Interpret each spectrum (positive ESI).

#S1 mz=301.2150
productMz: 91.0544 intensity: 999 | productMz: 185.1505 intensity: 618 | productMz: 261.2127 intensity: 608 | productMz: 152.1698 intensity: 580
Ion formula probably C20H29O2+. Much of the strong signal is not assigned to this ion. The spectrum may be mixed. Retention 63 s. Energy setting: 53.

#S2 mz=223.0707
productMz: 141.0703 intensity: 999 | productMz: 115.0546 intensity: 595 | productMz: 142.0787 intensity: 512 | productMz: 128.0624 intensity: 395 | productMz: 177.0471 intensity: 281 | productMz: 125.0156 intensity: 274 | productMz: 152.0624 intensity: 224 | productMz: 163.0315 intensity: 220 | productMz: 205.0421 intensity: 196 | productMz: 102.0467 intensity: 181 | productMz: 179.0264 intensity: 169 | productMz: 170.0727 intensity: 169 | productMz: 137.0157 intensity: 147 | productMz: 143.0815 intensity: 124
Ion formula C12H13ClNO+; adduct and structure open. The selected precursor is its M+1 isotope peak. Confidence 0.97. The spectrum may be mixed. Retention 70 s. Energy setting: 53.

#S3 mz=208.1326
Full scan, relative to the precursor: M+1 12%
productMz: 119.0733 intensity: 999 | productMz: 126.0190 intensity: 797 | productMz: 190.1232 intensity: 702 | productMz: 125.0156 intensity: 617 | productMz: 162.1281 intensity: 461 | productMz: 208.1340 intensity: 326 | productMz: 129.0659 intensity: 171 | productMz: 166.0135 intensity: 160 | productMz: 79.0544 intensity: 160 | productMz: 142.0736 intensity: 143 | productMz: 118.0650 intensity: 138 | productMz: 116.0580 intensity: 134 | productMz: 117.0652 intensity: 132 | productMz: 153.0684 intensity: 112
Mass differences fit H2O to 190.1232, CH2O2 to 162.1281. Ion formula C12H18NO2+; adduct and structure open. Retention 97 s. Energy setting: 53.

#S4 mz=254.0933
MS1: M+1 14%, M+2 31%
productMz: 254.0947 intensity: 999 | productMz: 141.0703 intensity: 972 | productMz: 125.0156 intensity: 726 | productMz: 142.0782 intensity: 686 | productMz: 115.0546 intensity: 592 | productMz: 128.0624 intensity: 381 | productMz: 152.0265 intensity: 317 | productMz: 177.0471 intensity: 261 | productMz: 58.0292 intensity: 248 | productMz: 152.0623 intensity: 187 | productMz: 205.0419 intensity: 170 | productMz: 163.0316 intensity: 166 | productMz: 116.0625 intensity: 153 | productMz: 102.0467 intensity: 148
Mass differences fit C3H9NO2 to 163.0316. Likely formula C13H16ClNO2 ([M+H]+, ion C13H17ClNO2+). Confidence 0.76. Retention 145 s. Energy setting: 53.
Chance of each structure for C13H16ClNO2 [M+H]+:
- 4-Hydroxyketamine, CNC1(c2ccccc2Cl)CC(O)CCC1=O: 0.13
- Cyclohexanone, 2-(2-chlorophenyl)-6-hydroxy-2-(methylamino), CNC1(c2ccccc2Cl)CCCC(O)C1=O: 0.12
- CNC1(c2ccccc2Cl)CCC(O)CC1=O: 0.09
- none of these: 0.66

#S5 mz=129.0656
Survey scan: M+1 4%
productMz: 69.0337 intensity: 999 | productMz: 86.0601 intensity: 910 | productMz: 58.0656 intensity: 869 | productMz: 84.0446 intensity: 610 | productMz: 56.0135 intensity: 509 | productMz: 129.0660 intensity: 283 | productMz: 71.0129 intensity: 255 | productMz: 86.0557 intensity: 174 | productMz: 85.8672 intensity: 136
Mass differences fit HNCO to 86.0601, CH3NO to 84.0446. Tentatively 5,6-dihydro thymine, CC1CNC(=O)NC1=O (C5H8N2O2, [M+H]+). Confidence 0.64. Retention 165 s. Energy setting: 53.
Chance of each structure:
- 5,6-dihydro thymine, CC1CNC(=O)NC1=O as [M+H]+: 0.64
- beta-Ureidoisobutyric acid, CC(CNC(N)=O)C(=O)O as [M+H-H2O]+: 0.19
- none of these: 0.17

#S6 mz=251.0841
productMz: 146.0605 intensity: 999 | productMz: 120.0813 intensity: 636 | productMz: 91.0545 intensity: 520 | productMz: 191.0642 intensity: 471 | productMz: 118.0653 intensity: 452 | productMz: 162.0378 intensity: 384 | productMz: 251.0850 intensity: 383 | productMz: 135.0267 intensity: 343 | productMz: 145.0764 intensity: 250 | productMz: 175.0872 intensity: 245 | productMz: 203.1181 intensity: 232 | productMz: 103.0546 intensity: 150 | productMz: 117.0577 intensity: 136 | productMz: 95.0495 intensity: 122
Mass differences fit C2H4O2 to 191.0642. Ion formula probably C12H15N2O2S+. Confidence 0.64. The spectrum may be mixed. Retention 166 s. Energy setting: 53.

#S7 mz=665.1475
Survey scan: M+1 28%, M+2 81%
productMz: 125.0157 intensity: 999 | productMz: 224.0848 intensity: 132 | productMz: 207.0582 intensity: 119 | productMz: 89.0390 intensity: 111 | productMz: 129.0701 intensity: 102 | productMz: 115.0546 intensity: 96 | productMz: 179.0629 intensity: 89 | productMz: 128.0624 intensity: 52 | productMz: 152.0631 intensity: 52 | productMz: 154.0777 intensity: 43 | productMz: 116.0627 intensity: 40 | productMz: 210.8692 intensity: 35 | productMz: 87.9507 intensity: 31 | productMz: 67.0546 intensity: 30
Formula: undetermined. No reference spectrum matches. Retention 218 s. Energy setting: 53.

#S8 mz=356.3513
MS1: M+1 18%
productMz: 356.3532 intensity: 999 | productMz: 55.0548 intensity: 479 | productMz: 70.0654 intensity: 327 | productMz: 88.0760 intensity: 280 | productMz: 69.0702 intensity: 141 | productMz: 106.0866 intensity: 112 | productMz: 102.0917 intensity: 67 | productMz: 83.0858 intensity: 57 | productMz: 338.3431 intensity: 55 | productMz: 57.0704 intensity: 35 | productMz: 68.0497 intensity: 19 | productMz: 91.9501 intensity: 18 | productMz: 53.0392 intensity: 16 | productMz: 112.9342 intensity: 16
Mass differences fit H2O to 338.3431. [M+H]+ of C22H45NO2; probably n-oleyldiethanolamine, CCCCCCCCC=CCCCCCCCCN(CCO)CCO or a near isomer. Confidence 0.71. Retention 247 s. Energy setting: 53.
Chance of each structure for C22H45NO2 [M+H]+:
- n-oleyldiethanolamine, CCCCCCCCC=CCCCCCCCCN(CCO)CCO: 0.71
- none of these: 0.29

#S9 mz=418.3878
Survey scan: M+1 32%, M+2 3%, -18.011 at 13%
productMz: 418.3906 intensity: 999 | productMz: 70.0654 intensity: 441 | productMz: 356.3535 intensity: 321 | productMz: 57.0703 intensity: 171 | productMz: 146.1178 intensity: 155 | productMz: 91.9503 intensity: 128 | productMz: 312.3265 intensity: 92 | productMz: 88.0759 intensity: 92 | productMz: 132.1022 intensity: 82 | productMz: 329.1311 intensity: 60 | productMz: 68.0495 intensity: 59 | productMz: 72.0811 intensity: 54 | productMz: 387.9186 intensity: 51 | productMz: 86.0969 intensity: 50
[M+H]+ of C24H51NO4; probably CCCCCCCCCCCCCCCCN(CCOCCO)CCOCCO or a near isomer. Class: Organonitrogen compounds. Confidence 0.72. Retention 253 s. Energy setting: 53.
Chance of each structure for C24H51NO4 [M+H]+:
- CCCCCCCCCCCCCCCCN(CCOCCO)CCOCCO: 0.72
- none of these: 0.28

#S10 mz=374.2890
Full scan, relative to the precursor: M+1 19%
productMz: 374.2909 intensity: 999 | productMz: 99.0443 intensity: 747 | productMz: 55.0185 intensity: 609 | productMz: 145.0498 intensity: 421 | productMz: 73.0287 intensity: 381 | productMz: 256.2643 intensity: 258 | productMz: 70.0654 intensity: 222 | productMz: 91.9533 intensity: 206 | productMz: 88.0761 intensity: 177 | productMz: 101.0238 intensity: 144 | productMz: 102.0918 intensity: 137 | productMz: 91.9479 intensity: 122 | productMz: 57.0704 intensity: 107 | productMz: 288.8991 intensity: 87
Formula: undetermined. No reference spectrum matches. Retention 283 s. Energy setting: 53.

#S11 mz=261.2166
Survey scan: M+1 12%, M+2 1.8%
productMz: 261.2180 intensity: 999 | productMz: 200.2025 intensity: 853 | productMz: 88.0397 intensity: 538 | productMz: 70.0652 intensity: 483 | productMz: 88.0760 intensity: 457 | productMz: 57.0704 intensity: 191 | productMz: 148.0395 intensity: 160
Ion formula probably C13H29N2O3+. Confidence 0.82. Retention 306 s. Energy setting: 53.
Chance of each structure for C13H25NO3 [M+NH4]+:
- N-Undecanoylglycine, CCCCCCCCCCC(=O)NCC(=O)O: 0.11
- none of these: 0.89

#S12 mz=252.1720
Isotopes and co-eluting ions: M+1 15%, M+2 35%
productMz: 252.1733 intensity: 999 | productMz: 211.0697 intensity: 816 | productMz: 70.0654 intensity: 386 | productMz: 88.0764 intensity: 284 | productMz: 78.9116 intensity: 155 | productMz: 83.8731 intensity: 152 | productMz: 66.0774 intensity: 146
Formula: undetermined. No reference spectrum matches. Retention 309 s. Energy setting: 53.

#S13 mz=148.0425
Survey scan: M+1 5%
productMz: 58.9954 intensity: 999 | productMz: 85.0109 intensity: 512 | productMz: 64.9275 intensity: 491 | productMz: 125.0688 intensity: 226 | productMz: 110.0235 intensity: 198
Ion formula probably C5H10NO2S+. Confidence 0.90. Retention 316 s. Energy setting: 53.

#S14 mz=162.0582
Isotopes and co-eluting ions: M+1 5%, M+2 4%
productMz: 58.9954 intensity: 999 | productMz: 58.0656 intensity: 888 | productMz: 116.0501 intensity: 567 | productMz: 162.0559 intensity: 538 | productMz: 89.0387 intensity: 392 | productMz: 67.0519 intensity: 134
Formula: undetermined. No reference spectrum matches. Retention 316 s. Energy setting: 53.

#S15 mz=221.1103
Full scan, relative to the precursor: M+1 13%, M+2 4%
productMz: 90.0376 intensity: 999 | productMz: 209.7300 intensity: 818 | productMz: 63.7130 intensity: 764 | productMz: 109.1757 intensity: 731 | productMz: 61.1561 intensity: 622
Ion formula C12H17N2S+; adduct and structure open. A better scan would help confirm this. Much of the strong signal is not assigned to this ion. Retention 319 s. Energy setting: 53.

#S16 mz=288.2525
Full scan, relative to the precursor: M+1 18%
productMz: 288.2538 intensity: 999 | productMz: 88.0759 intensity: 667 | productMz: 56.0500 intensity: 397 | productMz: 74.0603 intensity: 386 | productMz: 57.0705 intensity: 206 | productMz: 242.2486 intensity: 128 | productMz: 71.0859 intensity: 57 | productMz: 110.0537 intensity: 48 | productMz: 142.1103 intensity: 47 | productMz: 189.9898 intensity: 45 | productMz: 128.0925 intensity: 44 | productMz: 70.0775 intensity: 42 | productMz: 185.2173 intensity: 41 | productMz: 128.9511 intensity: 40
Mass differences fit CH2O2 to 242.2486. [M+H]+ of C16H33NO3; probably 2-[dodecyl(2-hydroxyethyl)amino]acetic acid, CCCCCCCCCCCCN(CCO)CC(=O)O or a near isomer. Confidence 0.73. Retention 368 s. Energy setting: 53.
Chance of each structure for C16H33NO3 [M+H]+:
- 2-[dodecyl(2-hydroxyethyl)amino]acetic acid, CCCCCCCCCCCCN(CCO)CC(=O)O: 0.73
- CCCCCCCCCCCCCNC(CO)C(=O)O: 0.05
- none of these: 0.22

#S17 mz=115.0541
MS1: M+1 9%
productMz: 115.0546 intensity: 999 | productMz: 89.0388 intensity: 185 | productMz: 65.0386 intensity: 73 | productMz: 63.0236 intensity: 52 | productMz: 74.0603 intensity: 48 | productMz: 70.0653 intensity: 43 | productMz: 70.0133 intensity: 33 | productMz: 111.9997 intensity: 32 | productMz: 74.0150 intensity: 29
Formula: undetermined. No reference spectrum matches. Retention 397 s. Energy setting: 53.

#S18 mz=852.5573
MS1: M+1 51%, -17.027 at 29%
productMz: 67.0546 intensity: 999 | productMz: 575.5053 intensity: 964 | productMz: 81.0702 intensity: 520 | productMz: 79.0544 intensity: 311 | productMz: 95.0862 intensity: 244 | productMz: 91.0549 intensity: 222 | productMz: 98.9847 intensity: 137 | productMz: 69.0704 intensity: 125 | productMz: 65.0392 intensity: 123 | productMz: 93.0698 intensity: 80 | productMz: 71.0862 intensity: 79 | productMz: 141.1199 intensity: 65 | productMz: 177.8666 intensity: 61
Ion formula probably C43H83NO13P+. Confidence 0.80. Retention 425 s. Energy setting: 53.

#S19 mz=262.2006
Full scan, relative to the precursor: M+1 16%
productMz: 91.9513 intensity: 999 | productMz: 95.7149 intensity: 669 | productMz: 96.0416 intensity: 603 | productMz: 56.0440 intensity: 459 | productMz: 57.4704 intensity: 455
Ion formula C13H28NO4+; adduct and structure open. A better scan would help confirm this. Much of the strong signal is not assigned to this ion. Retention 437 s. Energy setting: 53.

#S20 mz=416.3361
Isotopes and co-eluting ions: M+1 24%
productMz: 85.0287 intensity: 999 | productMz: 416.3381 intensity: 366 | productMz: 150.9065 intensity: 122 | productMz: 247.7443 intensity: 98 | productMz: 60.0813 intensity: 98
Ion formula probably C23H46NO5+. Class: Fatty Acyls. Confidence 0.81. Retention 440 s. Energy setting: 53.

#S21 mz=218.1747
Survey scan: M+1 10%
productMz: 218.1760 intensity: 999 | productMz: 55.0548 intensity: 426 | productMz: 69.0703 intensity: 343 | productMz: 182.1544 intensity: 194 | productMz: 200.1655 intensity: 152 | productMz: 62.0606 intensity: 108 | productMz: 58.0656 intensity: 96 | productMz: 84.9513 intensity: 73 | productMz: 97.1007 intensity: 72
Mass differences fit H2O to 200.1655, 2 H2O to 182.1544. Tentatively 9-(2-hydroxyethylamino)nonanoic acid, O=C(O)CCCCCCCCNCCO (C11H23NO3, [M+H]+). Confidence 0.53. Retention 444 s. Energy setting: 53.
Chance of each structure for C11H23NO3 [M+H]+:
- 9-(2-hydroxyethylamino)nonanoic acid, O=C(O)CCCCCCCCNCCO: 0.53
- none of these: 0.47

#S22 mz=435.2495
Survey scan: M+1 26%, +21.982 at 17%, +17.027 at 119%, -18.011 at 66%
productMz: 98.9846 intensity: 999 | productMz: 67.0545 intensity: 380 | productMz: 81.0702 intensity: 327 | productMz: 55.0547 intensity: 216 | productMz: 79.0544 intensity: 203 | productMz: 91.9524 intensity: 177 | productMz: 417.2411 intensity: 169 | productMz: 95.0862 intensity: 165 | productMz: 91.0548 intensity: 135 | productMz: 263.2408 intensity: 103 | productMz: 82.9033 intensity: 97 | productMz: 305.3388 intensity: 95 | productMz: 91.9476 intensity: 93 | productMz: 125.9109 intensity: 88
Mass differences fit H2O to 417.2411. Ion formula probably C21H40O7P+. This ion alone may not settle the call. Confidence 0.65. Retention 461 s. Energy setting: 53.

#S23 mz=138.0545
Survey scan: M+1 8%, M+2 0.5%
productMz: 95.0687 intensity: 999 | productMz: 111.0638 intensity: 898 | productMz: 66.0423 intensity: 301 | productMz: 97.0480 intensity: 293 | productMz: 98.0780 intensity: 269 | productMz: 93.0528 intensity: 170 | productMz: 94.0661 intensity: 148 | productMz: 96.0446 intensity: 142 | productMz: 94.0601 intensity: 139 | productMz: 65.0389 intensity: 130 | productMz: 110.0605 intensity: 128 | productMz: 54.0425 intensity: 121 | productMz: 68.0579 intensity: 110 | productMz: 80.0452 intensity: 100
Mass differences fit CO to 110.0605, C2H2O to 96.0446, CO2 to 94.0661. Ion formula C7H8NO2+; adduct and structure open. Much of the strong signal is not assigned to this ion. Retention 605 s. Energy setting: 53.

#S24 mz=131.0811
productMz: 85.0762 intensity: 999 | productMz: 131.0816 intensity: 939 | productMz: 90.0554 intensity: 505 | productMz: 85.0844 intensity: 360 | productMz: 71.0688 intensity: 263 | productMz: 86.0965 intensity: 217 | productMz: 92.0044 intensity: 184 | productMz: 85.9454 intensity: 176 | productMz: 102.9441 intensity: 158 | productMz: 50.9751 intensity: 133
Mass differences fit CH2O2 to 85.0762. Ion formula C5H11N2O2+; adduct and structure open. A better scan would help confirm this. Confidence 0.98. Retention 618 s. Energy setting: 53.

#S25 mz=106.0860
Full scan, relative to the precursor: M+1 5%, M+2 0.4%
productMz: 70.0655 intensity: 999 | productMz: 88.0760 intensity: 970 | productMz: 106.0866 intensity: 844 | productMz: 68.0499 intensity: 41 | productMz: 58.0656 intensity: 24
Mass differences fit H2O to 88.0760, 2 H2O to 70.0655. [M+H]+ of C4H11NO2; probably Diethanolamine, OCCNCCO or a near isomer. Confidence 0.82. Retention 625 s. Energy setting: 53.
Chance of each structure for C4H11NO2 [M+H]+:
- Diethanolamine, OCCNCCO: 0.43
- none of these: 0.57

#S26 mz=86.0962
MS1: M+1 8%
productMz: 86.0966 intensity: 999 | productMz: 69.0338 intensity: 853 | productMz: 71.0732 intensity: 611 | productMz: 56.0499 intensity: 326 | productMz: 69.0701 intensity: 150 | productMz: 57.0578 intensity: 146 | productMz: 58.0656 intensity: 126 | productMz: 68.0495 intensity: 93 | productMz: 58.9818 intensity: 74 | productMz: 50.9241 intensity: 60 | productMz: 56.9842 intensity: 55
Mass differences fit NH3 to 69.0701, C2H4 to 58.0656. Likely formula C5H11N ([M+H]+, ion C5H12N+). Confidence 0.71. Retention 629 s. Energy setting: 53.

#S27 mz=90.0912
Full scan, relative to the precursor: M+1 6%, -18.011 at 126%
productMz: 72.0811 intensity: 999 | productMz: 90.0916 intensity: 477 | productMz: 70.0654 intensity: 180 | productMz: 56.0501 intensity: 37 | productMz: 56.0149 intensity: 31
Mass differences fit H2O to 72.0811. Tentatively Dimethylethanolamine, CN(C)CCO or a related isomer (C4H11NO, [M+H]+). Confidence 0.52. Retention 635 s. Energy setting: 53.
Chance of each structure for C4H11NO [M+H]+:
- Dimethylethanolamine, CN(C)CCO: 0.45
- none of these: 0.55

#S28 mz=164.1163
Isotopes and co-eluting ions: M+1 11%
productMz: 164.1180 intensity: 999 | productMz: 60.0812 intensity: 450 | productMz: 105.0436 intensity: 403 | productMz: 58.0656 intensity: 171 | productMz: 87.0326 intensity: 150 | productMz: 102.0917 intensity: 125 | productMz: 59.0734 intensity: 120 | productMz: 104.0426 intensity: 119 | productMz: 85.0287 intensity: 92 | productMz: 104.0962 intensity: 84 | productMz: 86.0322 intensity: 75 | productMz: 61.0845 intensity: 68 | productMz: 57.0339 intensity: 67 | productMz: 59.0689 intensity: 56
Mass differences fit C3H9N to 105.0436, C2H4O2 to 104.0962. Formula: undetermined. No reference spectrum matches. Retention 652 s. Energy setting: 53.

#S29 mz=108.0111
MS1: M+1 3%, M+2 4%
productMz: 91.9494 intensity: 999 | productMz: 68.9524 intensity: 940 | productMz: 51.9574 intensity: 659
Ion formula probably C2H6NO2S+. Possibly formed in the source. Much of the strong signal is not assigned to this ion. Retention 671 s. Energy setting: 53.

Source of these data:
Source: Rattus norvegicus
Instrument: Thermo Q Exactive Orbitrap
Preparation in this study: Serum (100 µL) extracted with cold methanol/acetone/acetonitrile (1:1:1), dried, reconstituted in methanol/acetonitrile; ZIC-HILIC LC-HRMS on Q Exactive Orbitrap, data-dependent MS2, Compound Discoverer.
Health: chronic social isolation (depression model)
Treatment: vehicle (saline)
Material: serum
Time: 3 weeks treatment
Sample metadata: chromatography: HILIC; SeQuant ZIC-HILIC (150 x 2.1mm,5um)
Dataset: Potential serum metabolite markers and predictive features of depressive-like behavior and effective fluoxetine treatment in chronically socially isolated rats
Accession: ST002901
